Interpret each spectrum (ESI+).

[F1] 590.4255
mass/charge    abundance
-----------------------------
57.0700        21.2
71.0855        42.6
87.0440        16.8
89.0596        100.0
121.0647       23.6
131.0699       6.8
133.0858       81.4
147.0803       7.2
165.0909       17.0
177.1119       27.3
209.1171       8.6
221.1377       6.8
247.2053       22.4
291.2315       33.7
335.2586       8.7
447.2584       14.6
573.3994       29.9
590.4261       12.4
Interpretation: [M+NH4]+ of C31H56O9; a weak lead is CCCCCCCCCc1ccc(OCCOCCOCCOCCOCCOCCOCCOCCO)cc1 or something close to it. Likely class: Phenol ethers. Eluted at 14.5 min.
Possible structures for C31H56O9 [M+NH4]+ (probability): CCCCCCCCCc1ccc(OCCOCCOCCOCCOCCOCCOCCOCCO)cc1 (0.30); CCCCCCC(C)(C)c1ccc(OCCOCCOCCOCCOCCOCCOCCOCCO)cc1 (0.20); other (0.50)
Fragment ions: 590.4261: C31H60NO9+ precursor; 573.3994: C31H57O9+; 447.2584: C22H39O9+; 291.2315: C19H31O2+; 247.2053: C17H27O+; 209.1171: C12H17O3+; 165.0909: C10H13O2+; 147.0803: C10H11O+; 131.0699: C6H11O3+; 121.0647: C8H9O+; 87.0440: C4H7O2+; 71.0855: C5H11+; 57.0700: C4H9+

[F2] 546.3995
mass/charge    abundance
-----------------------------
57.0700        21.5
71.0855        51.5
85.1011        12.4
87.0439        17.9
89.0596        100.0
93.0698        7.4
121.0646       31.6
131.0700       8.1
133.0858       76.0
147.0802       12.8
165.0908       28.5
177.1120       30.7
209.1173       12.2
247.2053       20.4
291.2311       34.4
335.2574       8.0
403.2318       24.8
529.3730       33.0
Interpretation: [M+NH4]+ of C29H52O8; a weak lead is CCCCCCCCCc1ccc(OCCOCCOCCOCCOCCOCCOCCO)cc1 or something close to it. Eluted at 14.6 min.
Possible structures for C29H52O8 [M+NH4]+ (probability): CCCCCCCCCc1ccc(OCCOCCOCCOCCOCCOCCOCCO)cc1 (0.22); CCCCCCC(C)(C)c1ccc(OCCOCCOCCOCCOCCOCCOCCO)cc1 (0.18); other (0.60)
Fragment ions: 529.3730: C29H53O8+; 403.2318: C20H35O8+; 291.2311: C19H31O2+; 247.2053: C17H27O+; 209.1173: C12H17O3+; 165.0908: C10H13O2+; 147.0802: C10H11O+; 131.0700: C6H11O3+; 121.0646: C8H9O+; 93.0698: C7H9+; 87.0439: C4H7O2+; 85.1011: C6H13+; 71.0855: C5H11+; 57.0700: C4H9+

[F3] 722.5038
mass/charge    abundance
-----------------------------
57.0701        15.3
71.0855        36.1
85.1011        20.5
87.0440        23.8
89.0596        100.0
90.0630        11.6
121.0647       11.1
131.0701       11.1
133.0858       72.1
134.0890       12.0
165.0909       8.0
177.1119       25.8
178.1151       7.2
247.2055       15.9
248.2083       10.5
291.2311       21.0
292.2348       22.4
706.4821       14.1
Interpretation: [M+NH4]+ of C37H68O12; a weak lead is CCCCCCCCCc1ccc(OCCOCCOCCOCCOCCOCCOCCOCCOCCOCCOCCO)cc1 or something close to it. Likely class: Phenol ethers. Eluted at 14.6 min.
Possible structures for C37H68O12 [M+NH4]+ (probability): CCCCCCCCCc1ccc(OCCOCCOCCOCCOCCOCCOCCOCCOCCOCCOCCO)cc1 (0.37); CCCCCCC(C)(C)c1ccc(OCCOCCOCCOCCOCCOCCOCCOCCOCCOCCOCCO)cc1 (0.11); CCC(C)CCC(CC)c1ccc(OCCOCCOCCOCCOCCOCCOCCOCCOCCOCCOCCO)cc1 (0.06); other (0.46)
Fragment ions: 291.2311: C19H31O2+; 247.2055: C17H27O+; 177.1119: C8H17O4+; 165.0909: C10H13O2+; 133.0858: C6H13O3+; 131.0701: C6H11O3+; 121.0647: C8H9O+; 89.0596: C4H9O2+; 87.0440: C4H7O2+; 85.1011: C6H13+; 71.0855: C5H11+; 57.0701: C4H9+

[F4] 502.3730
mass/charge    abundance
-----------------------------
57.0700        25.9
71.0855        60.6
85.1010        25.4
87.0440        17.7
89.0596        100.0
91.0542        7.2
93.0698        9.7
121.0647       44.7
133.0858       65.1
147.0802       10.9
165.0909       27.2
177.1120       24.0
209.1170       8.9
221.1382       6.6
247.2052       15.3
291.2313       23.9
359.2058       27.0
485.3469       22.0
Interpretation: [M+NH4]+ of C27H48O7; a weak lead is CCCCCCCCCc1ccc(OCCOCCOCCOCCOCCOCCO)cc1 or something close to it. Eluted at 14.6 min.
Possible structures for C27H48O7 [M+NH4]+ (probability): CCCCCCC(C)(C)c1ccc(OCCOCCOCCOCCOCCOCCO)cc1 (0.21); CCCCCCCCCc1ccc(OCCOCCOCCOCCOCCOCCO)cc1 (0.14); other (0.65)
Fragment ions: 485.3469: C27H49O7+; 359.2058: C18H31O7+; 247.2052: C17H27O+; 209.1170: C12H17O3+; 165.0909: C10H13O2+; 147.0802: C10H11O+; 121.0647: C8H9O+; 93.0698: C7H9+; 91.0542: C7H7+; 87.0440: C4H7O2+; 85.1010: C6H13+; 71.0855: C5H11+; 57.0700: C4H9+

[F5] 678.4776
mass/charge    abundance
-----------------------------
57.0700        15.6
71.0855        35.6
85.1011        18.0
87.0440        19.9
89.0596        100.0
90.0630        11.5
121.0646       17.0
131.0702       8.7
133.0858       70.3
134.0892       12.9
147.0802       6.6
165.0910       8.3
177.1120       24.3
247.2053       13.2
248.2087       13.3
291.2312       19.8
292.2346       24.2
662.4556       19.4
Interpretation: C35H68NO11+; most likely C35H64O11 as [M+NH4]+. No structure assigned. Eluted at 14.6 min.
Possible structures for C35H64O11 [M+NH4]+ (probability): CCCCCCCCCc1ccc(OCCOCCOCCOCCOCCOCCOCCOCCOCCOCCO)cc1 (0.49); CCCCCCC(C)(C)c1ccc(OCCOCCOCCOCCOCCOCCOCCOCCOCCOCCO)cc1 (0.06); CCCCCCCCCc1ccccc1OCCOCCOCCOCCOCCOCCOCCOCCOCCOCCO (0.04); CC(C)C(C)CC(C)(C)c1ccc(OCCOCCOCCOCCOCCOCCOCCOCCOCCOCCO)cc1 (0.04); other (0.37)
Fragment ions: 291.2312: C19H31O2+; 247.2053: C17H27O+; 177.1120: C8H17O4+; 165.0910: C10H13O2+; 147.0802: C10H11O+; 133.0858: C6H13O3+; 131.0702: C6H11O3+; 121.0646: C8H9O+; 89.0596: C4H9O2+; 87.0440: C4H7O2+; 85.1011: C6H13+; 71.0855: C5H11+; 57.0700: C4H9+

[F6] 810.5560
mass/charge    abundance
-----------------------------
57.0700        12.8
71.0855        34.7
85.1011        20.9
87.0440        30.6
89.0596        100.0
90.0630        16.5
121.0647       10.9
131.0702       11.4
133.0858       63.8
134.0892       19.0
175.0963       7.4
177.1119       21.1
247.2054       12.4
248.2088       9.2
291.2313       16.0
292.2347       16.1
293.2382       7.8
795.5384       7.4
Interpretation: [M+NH4]+ of C41H76O14; a weak lead is CCCCCCCCCc1ccc(OCCOCCOCCOCCOCCOCCOCCOCCOCCOCCOCCOCCOCCO)cc1 or something close to it. Eluted at 14.6 min.
Possible structures for C41H76O14 [M+NH4]+ (probability): CCCCCCCCCc1ccc(OCCOCCOCCOCCOCCOCCOCCOCCOCCOCCOCCOCCOCCO)cc1 (0.23); CCCCCCC(C)(C)c1ccc(OCCOCCOCCOCCOCCOCCOCCOCCOCCOCCOCCOCCOCCO)cc1 (0.05); CCC(C)CCC(CC)c1ccc(OCCOCCOCCOCCOCCOCCOCCOCCOCCOCCOCCOCCOCCO)cc1 (0.05); CCCCCC(C)(CC)c1ccc(OCCOCCOCCOCCOCCOCCOCCOCCOCCOCCOCCOCCOCCO)cc1 (0.03); other (0.64)
Fragment ions: 291.2313: C19H31O2+; 247.2054: C17H27O+; 177.1119: C8H17O4+; 175.0963: C8H15O4+; 133.0858: C6H13O3+; 131.0702: C6H11O3+; 121.0647: C8H9O+; 89.0596: C4H9O2+; 87.0440: C4H7O2+; 85.1011: C6H13+; 71.0855: C5H11+; 57.0700: C4H9+

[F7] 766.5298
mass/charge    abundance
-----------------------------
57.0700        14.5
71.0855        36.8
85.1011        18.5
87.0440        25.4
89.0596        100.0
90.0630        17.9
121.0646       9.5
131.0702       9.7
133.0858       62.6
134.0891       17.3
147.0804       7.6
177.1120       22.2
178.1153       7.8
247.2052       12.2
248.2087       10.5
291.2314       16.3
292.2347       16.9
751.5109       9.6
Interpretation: [M+NH4]+ of C39H72O13; a weak lead is CCCCCCCCCc1ccc(OCCOCCOCCOCCOCCOCCOCCOCCOCCOCCOCCOCCO)cc1 or something close to it. Eluted at 14.6 min.
Possible structures for C39H72O13 [M+NH4]+ (probability): CCCCCCCCCc1ccc(OCCOCCOCCOCCOCCOCCOCCOCCOCCOCCOCCOCCO)cc1 (0.32); CCCCCCC(C)(C)c1ccc(OCCOCCOCCOCCOCCOCCOCCOCCOCCOCCOCCOCCO)cc1 (0.04); other (0.64)
Fragment ions: 291.2314: C19H31O2+; 247.2052: C17H27O+; 177.1120: C8H17O4+; 147.0804: C10H11O+; 133.0858: C6H13O3+; 131.0702: C6H11O3+; 121.0646: C8H9O+; 89.0596: C4H9O2+; 87.0440: C4H7O2+; 85.1011: C6H13+; 71.0855: C5H11+; 57.0700: C4H9+

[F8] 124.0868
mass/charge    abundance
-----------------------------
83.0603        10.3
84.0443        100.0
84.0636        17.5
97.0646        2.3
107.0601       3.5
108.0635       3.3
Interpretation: Tentative composition C6H10N3+. Some main peaks are unassigned, so the spectrum may be mixed. Eluted at 14.6 min.

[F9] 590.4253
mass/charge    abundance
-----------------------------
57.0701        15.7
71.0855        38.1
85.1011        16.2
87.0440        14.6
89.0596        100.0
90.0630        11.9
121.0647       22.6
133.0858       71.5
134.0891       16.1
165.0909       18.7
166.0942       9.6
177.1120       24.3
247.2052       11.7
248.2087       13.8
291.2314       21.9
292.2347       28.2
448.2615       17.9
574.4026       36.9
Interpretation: [M+NH4]+ of C31H56O9; a weak lead is CCCCCCCCCc1ccc(OCCOCCOCCOCCOCCOCCOCCOCCO)cc1 or something close to it. Eluted at 14.6 min.
Possible structures for C31H56O9 [M+NH4]+ (probability): CCCCCCCCCc1ccc(OCCOCCOCCOCCOCCOCCOCCOCCO)cc1 (0.42); CCCCCCC(C)(C)c1ccc(OCCOCCOCCOCCOCCOCCOCCOCCO)cc1 (0.07); CCC(C)CCC(CC)c1ccc(OCCOCCOCCOCCOCCOCCOCCOCCO)cc1 (0.03); other (0.48)
Fragment ions: 291.2314: C19H31O2+; 247.2052: C17H27O+; 165.0909: C10H13O2+; 121.0647: C8H9O+; 87.0440: C4H7O2+; 85.1011: C6H13+; 71.0855: C5H11+; 57.0701: C4H9+

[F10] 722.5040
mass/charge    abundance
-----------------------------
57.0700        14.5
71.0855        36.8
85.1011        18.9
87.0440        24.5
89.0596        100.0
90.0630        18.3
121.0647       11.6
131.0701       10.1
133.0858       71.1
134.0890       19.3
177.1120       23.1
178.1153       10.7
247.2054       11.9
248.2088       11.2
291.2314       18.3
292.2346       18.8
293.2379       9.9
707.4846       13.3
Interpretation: [M+NH4]+ of C37H68O12; a weak lead is CCCCCCCCCc1ccc(OCCOCCOCCOCCOCCOCCOCCOCCOCCOCCOCCO)cc1 or something close to it. Eluted at 14.6 min.
Possible structures for C37H68O12 [M+NH4]+ (probability): CCCCCCCCCc1ccc(OCCOCCOCCOCCOCCOCCOCCOCCOCCOCCOCCO)cc1 (0.37); CCCCCCC(C)(C)c1ccc(OCCOCCOCCOCCOCCOCCOCCOCCOCCOCCOCCO)cc1 (0.11); CCC(C)CCC(CC)c1ccc(OCCOCCOCCOCCOCCOCCOCCOCCOCCOCCOCCO)cc1 (0.06); other (0.46)
Fragment ions: 291.2314: C19H31O2+; 247.2054: C17H27O+; 177.1120: C8H17O4+; 133.0858: C6H13O3+; 131.0701: C6H11O3+; 121.0647: C8H9O+; 89.0596: C4H9O2+; 87.0440: C4H7O2+; 85.1011: C6H13+; 71.0855: C5H11+; 57.0700: C4H9+

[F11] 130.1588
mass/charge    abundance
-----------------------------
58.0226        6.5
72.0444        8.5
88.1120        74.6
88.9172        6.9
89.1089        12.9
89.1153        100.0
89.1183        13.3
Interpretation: Composition C8H20N+; not identified further. Some main peaks are unassigned, so the spectrum may be mixed. Eluted at 14.6 min.

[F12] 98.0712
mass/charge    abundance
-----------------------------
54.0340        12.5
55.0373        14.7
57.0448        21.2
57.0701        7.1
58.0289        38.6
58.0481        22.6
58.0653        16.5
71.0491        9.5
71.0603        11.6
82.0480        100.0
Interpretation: C4H8N3+; most likely C4H7N3 as [M+H]+. No structure assigned. Some main peaks are unassigned, so the spectrum may be mixed. Eluted at 14.6 min.

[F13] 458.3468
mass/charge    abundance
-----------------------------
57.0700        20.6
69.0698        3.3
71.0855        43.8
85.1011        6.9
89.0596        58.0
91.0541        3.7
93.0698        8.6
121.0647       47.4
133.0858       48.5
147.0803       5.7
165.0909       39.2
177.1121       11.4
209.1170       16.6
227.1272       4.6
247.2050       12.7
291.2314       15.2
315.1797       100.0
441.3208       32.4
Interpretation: [M+NH4]+ of C25H44O6; a weak lead is CCCCCCCCCc1ccc(OCCOCCOCCOCCOCCO)cc1 or something close to it. Eluted at 14.6 min.
Possible structures for C25H44O6 [M+NH4]+ (probability): CCCCCCC(C)(C)c1ccc(OCCOCCOCCOCCOCCO)cc1 (0.28); CCCCCCCCCc1ccc(OCCOCCOCCOCCOCCO)cc1 (0.14); other (0.58)
Fragment ions: 441.3208: C25H45O6+; 315.1797: C16H27O6+; 247.2050: C17H27O+; 227.1272: C12H19O4+; 209.1170: C12H17O3+; 165.0909: C10H13O2+; 147.0803: C10H11O+; 121.0647: C8H9O+; 93.0698: C7H9+; 85.1011: C6H13+; 71.0855: C5H11+; 57.0700: C4H9+

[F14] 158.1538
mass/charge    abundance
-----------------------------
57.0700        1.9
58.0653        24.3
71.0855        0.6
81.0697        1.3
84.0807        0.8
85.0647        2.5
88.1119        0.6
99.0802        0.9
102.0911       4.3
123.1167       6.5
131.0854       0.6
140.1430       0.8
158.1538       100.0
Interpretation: [M+H]+ of C9H19NO; best candidate, uncertain: 2,2,6,6-Tetramethyl-4-piperidinol, CC1(C)CC(O)CC(C)(C)N1. Eluted at 14.7 min.
Possible structures for C9H19NO [M+H]+ (probability): 2,2,6,6-Tetramethyl-4-piperidinol, CC1(C)CC(O)CC(C)(C)N1 (0.63); other (0.37)
Fragment ions: 158.1538: C9H20NO+ precursor; 123.1167: C9H15+; 102.0911: C5H12NO+; 85.0647: C5H9O+; 81.0697: C6H9+; 58.0653: C3H8N+; 57.0700: C4H9+

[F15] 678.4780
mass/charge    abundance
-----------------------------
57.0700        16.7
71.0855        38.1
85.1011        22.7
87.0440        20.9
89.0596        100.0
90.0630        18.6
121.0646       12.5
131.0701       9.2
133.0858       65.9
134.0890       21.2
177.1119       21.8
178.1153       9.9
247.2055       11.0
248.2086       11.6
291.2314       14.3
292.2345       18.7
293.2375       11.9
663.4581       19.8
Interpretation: [M+NH4]+ of C35H64O11; a weak lead is CC(C)CCCCCCc1ccc(OCCOCCOCCOCCOCCOCCOCCOCCOCCOCCO)cc1 or something close to it. Likely class: Phenol ethers. Eluted at 14.7 min.
Possible structures for C35H64O11 [M+NH4]+ (probability): CCCCCCCCCc1ccc(OCCOCCOCCOCCOCCOCCOCCOCCOCCOCCO)cc1 (0.29); CCCCCCC(C)(C)c1ccc(OCCOCCOCCOCCOCCOCCOCCOCCOCCOCCO)cc1 (0.14); CC(C)C(C)CC(C)(C)c1ccc(OCCOCCOCCOCCOCCOCCOCCOCCOCCOCCO)cc1 (0.06); CC(C)CCCCCCc1ccc(OCCOCCOCCOCCOCCOCCOCCOCCOCCOCCO)cc1 (0.03); other (0.48)
Fragment ions: 291.2314: C19H31O2+; 247.2055: C17H27O+; 177.1119: C8H17O4+; 133.0858: C6H13O3+; 131.0701: C6H11O3+; 121.0646: C8H9O+; 89.0596: C4H9O2+; 87.0440: C4H7O2+; 85.1011: C6H13+; 71.0855: C5H11+; 57.0700: C4H9+

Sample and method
Species: Komagataella phaffii
Mass spectrometer: Q Exactive HF
Method: reverse phase, positive mode, DDA, Q Exactive HF
Project: Komagataella phaffii metabolites RP ACN
Tags: yeast, RP, metabolites
Accession: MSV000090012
